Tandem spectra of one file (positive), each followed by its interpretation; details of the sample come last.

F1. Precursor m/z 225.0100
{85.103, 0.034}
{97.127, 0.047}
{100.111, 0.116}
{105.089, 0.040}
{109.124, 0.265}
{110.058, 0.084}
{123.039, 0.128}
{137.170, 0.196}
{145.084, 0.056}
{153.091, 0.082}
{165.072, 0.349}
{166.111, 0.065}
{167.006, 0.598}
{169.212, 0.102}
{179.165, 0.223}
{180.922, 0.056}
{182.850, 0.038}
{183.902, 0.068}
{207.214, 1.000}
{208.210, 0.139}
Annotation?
Not annotated. It comes off at 0.4 min.

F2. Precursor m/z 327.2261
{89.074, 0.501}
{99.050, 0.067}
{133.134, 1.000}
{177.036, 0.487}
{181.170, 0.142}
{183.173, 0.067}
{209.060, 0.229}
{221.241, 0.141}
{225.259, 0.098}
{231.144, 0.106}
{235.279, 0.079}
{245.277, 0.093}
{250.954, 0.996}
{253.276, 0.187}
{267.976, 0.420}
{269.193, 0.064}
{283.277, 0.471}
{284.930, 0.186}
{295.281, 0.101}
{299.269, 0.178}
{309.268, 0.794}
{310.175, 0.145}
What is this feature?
Small ions: 133.134 C6H17N2O+. It comes off at 9.6 min.

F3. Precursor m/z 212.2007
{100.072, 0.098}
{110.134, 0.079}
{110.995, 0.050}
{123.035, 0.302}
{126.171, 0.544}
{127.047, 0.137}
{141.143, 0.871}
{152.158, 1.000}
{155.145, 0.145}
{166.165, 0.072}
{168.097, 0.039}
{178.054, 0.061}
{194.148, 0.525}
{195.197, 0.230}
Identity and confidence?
Ion formula probably C13H26NO+. This scan alone may not settle the call. Much of the strong signal is not assigned to this ion. It comes off at 12.5 min.

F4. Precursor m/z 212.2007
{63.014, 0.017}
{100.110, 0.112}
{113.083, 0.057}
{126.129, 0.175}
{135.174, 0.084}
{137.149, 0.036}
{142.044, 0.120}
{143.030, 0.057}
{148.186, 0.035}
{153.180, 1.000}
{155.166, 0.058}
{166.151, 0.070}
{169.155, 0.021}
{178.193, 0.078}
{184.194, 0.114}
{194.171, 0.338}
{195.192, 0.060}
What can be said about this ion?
Ion formula probably C13H26NO+. This scan alone may not settle the call. Much of the strong signal is not assigned to this ion. It comes off at 12.8 min.

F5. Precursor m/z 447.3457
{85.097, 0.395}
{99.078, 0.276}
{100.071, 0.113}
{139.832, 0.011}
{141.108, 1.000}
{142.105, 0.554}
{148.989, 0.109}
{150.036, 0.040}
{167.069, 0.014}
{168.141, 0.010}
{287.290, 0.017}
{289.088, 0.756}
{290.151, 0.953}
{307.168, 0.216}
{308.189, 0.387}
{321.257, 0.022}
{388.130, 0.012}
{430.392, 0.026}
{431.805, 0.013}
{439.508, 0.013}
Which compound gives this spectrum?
Ion formula probably C28H47O4+. This scan alone may not settle the call. Much of the strong signal is not assigned to this ion. It comes off at 24.7 min.

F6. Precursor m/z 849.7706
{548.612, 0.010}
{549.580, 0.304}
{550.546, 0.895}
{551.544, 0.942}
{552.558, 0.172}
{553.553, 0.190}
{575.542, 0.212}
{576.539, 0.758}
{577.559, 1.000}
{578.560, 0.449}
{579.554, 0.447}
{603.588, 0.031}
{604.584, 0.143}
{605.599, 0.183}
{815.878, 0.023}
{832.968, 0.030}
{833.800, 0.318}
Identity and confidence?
Ion formula probably C53H102NO6+. What was isolated is the M+1 isotope of that ion. It comes off at 27.5 min.

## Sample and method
Instrument: LTQ Velos ETD
Study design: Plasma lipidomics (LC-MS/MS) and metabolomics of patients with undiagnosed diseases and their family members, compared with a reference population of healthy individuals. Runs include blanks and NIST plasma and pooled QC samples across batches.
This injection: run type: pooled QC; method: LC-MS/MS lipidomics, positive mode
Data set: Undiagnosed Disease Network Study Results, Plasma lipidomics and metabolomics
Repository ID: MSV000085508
